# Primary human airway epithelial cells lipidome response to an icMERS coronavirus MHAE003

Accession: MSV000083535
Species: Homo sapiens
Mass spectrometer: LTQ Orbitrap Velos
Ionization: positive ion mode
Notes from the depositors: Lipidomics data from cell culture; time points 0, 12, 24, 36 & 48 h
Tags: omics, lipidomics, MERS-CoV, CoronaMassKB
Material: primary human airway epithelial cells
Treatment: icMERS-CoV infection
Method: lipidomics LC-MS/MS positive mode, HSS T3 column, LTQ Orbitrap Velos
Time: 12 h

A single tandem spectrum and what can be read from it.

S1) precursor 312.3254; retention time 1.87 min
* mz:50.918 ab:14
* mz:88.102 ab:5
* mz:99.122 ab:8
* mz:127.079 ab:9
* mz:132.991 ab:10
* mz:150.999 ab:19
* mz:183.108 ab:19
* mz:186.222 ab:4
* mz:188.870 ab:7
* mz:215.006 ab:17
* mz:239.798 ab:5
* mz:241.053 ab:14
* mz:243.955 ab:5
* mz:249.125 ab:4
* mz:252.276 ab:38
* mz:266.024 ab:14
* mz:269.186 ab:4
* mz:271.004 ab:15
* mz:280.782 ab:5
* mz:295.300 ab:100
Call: Ion formula probably C20H42NO+. Much of the strong signal is not assigned to this ion.
